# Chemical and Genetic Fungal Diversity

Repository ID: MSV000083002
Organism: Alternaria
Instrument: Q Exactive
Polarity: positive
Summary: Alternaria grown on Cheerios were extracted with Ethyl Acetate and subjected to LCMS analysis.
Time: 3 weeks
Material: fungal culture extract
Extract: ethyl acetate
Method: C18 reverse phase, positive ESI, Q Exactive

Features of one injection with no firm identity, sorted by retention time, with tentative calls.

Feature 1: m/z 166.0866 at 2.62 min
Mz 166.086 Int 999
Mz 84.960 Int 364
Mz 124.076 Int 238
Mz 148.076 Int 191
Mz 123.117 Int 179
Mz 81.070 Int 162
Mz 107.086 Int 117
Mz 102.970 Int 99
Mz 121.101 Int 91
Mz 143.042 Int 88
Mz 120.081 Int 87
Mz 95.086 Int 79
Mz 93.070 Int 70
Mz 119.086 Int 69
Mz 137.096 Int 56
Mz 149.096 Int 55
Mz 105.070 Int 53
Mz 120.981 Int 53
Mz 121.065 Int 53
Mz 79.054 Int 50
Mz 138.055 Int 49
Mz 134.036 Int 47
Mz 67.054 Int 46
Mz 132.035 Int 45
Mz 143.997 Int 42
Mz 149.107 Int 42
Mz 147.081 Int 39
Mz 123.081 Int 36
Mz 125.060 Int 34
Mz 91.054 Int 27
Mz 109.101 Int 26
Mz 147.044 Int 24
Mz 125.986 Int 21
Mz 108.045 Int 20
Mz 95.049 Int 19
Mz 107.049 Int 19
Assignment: The ion is C9H12NO2+. Confidence 0.92.
Assigned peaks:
- 67.054 C5H7+
- 79.054 C6H7+
- 81.070 C6H9+
- 91.054 C7H7+
- 93.070 C7H9+
- 95.049 C6H7O+
- 95.086 C7H11+
- 105.070 C8H9+
- 107.049 C7H7O+
- 107.086 C8H11+
- 108.045 C6H6NO+
- 120.081 C8H10N+
- 121.065 C8H9O+
- 123.081 C8H11O+
- 124.076 C7H10NO+
- 125.060 C7H9O2+
- 134.036 C8H6O2+•
- 138.055 C7H8NO2+
- 148.076 C9H10NO+
- 166.086 C9H12NO2+ (precursor)

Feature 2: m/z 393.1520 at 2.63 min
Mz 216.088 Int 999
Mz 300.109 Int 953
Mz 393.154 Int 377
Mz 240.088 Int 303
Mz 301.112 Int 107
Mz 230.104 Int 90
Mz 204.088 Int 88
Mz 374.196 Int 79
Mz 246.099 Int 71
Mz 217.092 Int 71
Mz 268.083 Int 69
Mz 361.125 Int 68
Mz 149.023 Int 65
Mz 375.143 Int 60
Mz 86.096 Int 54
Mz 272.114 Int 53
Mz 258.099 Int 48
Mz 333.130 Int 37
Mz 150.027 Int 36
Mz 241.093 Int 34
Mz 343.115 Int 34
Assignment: Tentatively COC(=O)NC(C(=O)OC)C(O)Cc1c(C)nc2n(C)c3nc[nH]c3c(=O)n12 (C16H20N6O6, [M+H]+). Confidence 0.67.
Assigned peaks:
- 86.096 C5H12N+
- 149.023 C8H5O3+
- 204.088 C9H10N5O+
- 216.088 C10H10N5O+
- 230.104 C11H12N5O+
- 240.088 C12H10N5O+
- 246.099 C11H12N5O2+
- 258.099 C12H12N5O2+
- 268.083 C13H10N5O2+
- 272.114 C13H14N5O2+
- 300.109 C14H14N5O3+
- 361.125 C15H17N6O5+
- 393.154 C16H21N6O6+ (precursor)
Ranked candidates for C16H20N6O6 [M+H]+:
- 67% COC(=O)NC(C(=O)OC)C(O)Cc1c(C)nc2n(C)c3nc[nH]c3c(=O)n12
- 3% COC(=O)NC(CC(O)c1c(C)nc2n(C)c3nc[nH]c3c(=O)n12)C(=O)OC (in silico)
- 30% not listed

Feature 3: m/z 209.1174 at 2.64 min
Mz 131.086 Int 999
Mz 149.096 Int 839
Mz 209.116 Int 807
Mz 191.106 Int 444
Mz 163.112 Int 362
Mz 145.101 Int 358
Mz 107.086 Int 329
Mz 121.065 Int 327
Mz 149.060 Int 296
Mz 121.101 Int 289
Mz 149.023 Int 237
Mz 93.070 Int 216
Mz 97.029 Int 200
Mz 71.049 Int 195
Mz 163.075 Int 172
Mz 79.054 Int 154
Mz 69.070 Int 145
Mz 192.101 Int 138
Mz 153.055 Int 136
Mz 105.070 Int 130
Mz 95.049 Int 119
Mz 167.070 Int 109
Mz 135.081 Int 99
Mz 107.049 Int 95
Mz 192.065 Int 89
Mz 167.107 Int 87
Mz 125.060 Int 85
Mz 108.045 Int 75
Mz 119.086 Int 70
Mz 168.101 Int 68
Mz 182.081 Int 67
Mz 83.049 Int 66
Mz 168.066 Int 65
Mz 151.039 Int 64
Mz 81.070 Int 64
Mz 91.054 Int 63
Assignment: [M+H-H2O]+ of C12H18O4; a weak lead is 12-hydroxyjasmonic acid, O=C(O)CC1CCC(=O)C1CC=CCCO or something close to it. Confidence 0.63.
Assigned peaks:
- 69.070 C5H9+
- 71.049 C4H7O+
- 79.054 C6H7+
- 81.070 C6H9+
- 83.049 C5H7O+
- 91.054 C7H7+
- 93.070 C7H9+
- 95.049 C6H7O+
- 97.029 C5H5O2+
- 105.070 C8H9+
- 107.049 C7H7O+
- 107.086 C8H11+
- 119.086 C9H11+
- 121.065 C8H9O+
- 125.060 C7H9O2+
- 131.086 C10H11+
- 135.081 C9H11O+
- 145.101 C11H13+
- 149.060 C9H9O2+
- 149.096 C10H13O+
- 151.039 C8H7O3+
- 153.055 C8H9O3+
- 163.075 C10H11O2+
- 163.112 C11H15O+
- 167.070 C9H11O3+
- 167.107 C10H15O2+
- 191.106 C12H15O2+
- 209.116 C12H17O3+ (precursor)
Ranked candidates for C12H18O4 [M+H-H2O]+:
- 22% 12-hydroxyjasmonic acid, O=C(O)CC1CCC(=O)C1CC=CCCO
- 6% 4'-hydroxyjasmonic acid, CC(O)C=CCC1C(=O)CCC1CC(=O)O
- 72% not listed

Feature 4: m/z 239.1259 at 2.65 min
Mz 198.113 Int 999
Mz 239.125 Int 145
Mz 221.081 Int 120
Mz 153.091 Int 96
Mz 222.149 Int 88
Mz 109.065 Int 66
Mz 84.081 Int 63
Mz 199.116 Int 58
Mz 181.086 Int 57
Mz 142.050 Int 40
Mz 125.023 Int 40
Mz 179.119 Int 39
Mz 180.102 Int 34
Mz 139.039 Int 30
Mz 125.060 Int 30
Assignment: The ion is C11H20NaO4+. This ion alone may not settle the call. Much of the strong signal is not assigned to this ion.

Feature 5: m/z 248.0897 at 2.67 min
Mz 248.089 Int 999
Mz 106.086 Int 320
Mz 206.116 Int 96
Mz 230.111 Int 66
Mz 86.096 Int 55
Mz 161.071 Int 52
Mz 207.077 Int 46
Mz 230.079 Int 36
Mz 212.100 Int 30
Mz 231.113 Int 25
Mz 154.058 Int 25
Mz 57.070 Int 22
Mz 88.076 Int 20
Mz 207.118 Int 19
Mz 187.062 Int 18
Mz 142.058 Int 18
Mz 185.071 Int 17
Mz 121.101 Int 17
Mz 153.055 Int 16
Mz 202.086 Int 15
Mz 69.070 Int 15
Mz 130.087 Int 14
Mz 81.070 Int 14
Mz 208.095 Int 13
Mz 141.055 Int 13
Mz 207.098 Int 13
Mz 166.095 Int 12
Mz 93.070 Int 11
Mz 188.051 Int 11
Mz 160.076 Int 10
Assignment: C11H15NNaO4+; most likely C11H15NO4 as [M+Na]+. No structure assigned. This scan alone may not settle the call. Confidence 0.90.
Assigned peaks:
- 57.070 C4H9+
- 69.070 C5H9+
- 81.070 C6H9+
- 86.096 C5H12N+
- 88.076 C4H10NO+
- 106.086 C4H12NO2+
- 130.087 C6H12NO2+
- 141.055 C7H9O3+
- 153.055 C8H9O3+
- 230.079 C11H13NNaO3+
- 248.089 C11H15NNaO4+ (precursor)

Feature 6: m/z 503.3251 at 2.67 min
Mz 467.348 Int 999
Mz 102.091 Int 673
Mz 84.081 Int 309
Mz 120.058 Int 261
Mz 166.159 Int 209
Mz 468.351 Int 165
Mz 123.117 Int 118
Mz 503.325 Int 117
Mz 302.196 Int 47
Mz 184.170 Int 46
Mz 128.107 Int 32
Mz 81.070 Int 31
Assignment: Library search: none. No confident formula. Losses from the precursor: HCl to 467.348. Small ions: 166.159 C11H20N+, 123.117 C9H15+, 102.091 C5H12NO+, 84.081 C5H10N+. Possible markers: 84.081 (lysine or pipecolate immonium).

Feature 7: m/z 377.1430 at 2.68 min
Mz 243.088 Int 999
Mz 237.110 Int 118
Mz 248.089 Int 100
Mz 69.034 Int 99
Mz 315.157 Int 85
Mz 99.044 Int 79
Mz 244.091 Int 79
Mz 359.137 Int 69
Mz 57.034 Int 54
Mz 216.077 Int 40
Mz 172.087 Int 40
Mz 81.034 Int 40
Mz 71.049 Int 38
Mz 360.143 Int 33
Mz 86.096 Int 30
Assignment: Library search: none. No confident formula. Small ions: 99.044 C5H7O2+, 69.034 C4H5O+, 57.034 C3H5O+.

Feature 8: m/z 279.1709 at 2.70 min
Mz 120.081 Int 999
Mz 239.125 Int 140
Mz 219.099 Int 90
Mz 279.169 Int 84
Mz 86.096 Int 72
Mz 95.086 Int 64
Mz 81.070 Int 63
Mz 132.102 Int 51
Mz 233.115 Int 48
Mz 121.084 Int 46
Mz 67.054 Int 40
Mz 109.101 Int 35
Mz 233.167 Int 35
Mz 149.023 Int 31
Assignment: [M+H]+ of C15H22N2O3; a weak lead is H-Phe-Leu-OH, CC(C)CC(NC(=O)C(N)Cc1ccccc1)C(=O)O or something close to it. Confidence 0.52.
Assigned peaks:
- 67.054 C5H7+
- 81.070 C6H9+
- 86.096 C5H12N+
- 95.086 C7H11+
- 120.081 C8H10N+
- 132.102 C6H14NO2+
- 279.169 C15H23N2O3+ (precursor)

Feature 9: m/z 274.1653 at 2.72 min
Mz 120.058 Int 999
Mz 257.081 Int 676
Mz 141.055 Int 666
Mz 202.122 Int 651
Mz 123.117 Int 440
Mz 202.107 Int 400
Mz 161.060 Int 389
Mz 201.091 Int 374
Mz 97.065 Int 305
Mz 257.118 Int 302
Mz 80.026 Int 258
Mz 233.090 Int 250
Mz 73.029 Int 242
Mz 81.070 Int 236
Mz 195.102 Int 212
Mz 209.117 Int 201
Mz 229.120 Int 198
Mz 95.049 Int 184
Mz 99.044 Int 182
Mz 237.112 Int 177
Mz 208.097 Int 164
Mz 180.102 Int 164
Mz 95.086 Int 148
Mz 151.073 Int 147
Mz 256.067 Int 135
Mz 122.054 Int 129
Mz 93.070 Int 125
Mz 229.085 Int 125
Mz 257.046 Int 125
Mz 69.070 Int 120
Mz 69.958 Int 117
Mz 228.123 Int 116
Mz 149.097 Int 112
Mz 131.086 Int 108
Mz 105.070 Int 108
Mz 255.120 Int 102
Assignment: Best ion formula, uncertain: C13H24NO5+. This ion alone may not settle the call. Confidence 0.56.
Assigned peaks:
- 69.070 C5H9+
- 73.029 C3H5O2+
- 80.026 C5H4O+•
- 81.070 C6H9+
- 93.070 C7H9+
- 95.049 C6H7O+
- 95.086 C7H11+
- 97.065 C6H9O+
- 99.044 C5H7O2+
- 105.070 C8H9+
- 120.058 C8H8O+•
- 123.117 C9H15+
- 131.086 C10H11+
- 141.055 C7H9O3+
- 149.097 C10H13O+
- 161.060 C10H9O2+
- 180.102 C10H14NO2+
- 195.102 C11H15O3+
- 202.107 C9H16NO4+
- 202.122 C13H16NO+
- 208.097 C11H14NO3+
- 209.117 C12H17O3+
- 228.123 C11H18NO4+

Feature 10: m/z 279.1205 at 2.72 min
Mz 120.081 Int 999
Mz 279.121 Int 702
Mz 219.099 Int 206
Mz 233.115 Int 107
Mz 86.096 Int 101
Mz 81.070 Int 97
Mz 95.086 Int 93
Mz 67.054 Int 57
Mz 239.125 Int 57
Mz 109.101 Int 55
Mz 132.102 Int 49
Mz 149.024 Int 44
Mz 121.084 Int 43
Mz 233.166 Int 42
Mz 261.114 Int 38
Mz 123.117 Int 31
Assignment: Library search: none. No confident formula. Losses from the precursor: CH2O2 to 233.115, C2H4O2 to 219.099. Small ions: 120.081 C8H10N+, 109.101 C8H13+, 95.086 C7H11+, 86.096 C5H12N+, 81.070 C6H9+, 67.054 C5H7+. Possible markers: 120.081 (phenylalanine immonium).

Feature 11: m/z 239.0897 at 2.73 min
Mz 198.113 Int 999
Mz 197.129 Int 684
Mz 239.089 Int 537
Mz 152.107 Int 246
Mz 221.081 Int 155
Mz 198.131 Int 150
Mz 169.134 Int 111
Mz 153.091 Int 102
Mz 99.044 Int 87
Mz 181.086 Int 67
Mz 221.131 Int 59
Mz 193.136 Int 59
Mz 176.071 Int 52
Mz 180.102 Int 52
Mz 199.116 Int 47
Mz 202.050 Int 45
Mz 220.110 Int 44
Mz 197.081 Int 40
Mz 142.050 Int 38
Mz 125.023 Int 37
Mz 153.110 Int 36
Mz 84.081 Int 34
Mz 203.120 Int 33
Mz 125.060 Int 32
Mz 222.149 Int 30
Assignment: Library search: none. No confident formula. Small ions: 99.044 C5H7O2+.

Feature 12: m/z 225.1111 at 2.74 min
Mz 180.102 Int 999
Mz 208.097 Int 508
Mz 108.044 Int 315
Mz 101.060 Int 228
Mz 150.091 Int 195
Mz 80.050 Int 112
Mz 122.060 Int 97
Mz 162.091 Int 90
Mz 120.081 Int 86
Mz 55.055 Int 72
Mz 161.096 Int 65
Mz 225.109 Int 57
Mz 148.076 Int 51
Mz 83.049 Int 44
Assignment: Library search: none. No confident formula. Small ions: 150.091 C9H12NO+, 120.081 C8H10N+, 101.060 C5H9O2+, 80.050 C5H6N+, 55.055 C4H7+.

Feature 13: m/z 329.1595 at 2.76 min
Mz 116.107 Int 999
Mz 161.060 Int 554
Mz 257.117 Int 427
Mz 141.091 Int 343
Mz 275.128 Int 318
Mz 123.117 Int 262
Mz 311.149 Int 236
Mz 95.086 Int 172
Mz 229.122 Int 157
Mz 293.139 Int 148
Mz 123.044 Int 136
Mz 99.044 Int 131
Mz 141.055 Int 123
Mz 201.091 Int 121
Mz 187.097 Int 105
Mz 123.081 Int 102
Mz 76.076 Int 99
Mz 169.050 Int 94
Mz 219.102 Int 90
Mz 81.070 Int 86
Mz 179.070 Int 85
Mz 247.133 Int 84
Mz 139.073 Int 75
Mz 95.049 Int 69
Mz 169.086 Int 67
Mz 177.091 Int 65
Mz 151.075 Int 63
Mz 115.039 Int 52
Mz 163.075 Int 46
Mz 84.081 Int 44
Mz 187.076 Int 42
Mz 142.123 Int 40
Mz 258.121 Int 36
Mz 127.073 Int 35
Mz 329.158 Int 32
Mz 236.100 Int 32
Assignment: C16H25O7+; most likely C16H24O7 as [M+H]+. No structure assigned. Confidence 0.96.
Assigned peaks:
- 81.070 C6H9+
- 95.049 C6H7O+
- 95.086 C7H11+
- 99.044 C5H7O2+
- 115.039 C5H7O3+
- 123.044 C7H7O2+
- 123.081 C8H11O+
- 123.117 C9H15+
- 141.055 C7H9O3+
- 141.091 C8H13O2+
- 151.075 C9H11O2+
- 161.060 C10H9O2+
- 163.075 C10H11O2+
- 169.050 C8H9O4+
- 169.086 C9H13O3+
- 177.091 C11H13O2+
- 179.070 C10H11O3+
- 187.097 C9H15O4+
- 201.091 C13H13O2+
- 219.102 C13H15O3+
- 229.122 C15H17O2+
- 247.133 C15H19O3+
- 257.117 C16H17O3+
- 275.128 C16H19O4+
- 293.139 C16H21O5+
- 311.149 C16H23O6+
- 329.158 C16H25O7+ (precursor)

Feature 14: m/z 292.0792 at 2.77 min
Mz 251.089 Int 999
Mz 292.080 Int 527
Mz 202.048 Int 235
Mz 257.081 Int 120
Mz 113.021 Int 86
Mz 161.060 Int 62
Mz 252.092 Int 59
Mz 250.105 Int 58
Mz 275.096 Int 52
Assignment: Best ion formula, uncertain: C12H15NNaO6+. This ion alone may not settle the call. Much of the strong signal is not assigned to this ion.

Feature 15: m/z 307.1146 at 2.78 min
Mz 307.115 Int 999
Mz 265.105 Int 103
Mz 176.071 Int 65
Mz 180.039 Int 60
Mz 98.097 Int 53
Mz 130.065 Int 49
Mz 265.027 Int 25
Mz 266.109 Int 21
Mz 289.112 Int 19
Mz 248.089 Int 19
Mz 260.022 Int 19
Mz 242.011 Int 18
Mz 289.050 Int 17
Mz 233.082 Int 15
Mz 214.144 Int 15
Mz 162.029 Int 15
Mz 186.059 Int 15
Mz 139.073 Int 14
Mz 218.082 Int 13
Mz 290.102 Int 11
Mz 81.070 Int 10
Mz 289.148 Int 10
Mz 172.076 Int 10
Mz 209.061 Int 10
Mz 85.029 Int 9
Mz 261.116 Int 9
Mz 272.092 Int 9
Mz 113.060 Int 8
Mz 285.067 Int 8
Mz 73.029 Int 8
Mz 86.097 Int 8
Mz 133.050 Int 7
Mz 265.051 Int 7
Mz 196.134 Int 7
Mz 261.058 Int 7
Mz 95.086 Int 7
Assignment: Best ion formula, uncertain: C14H20NaO6+. This ion alone may not settle the call.
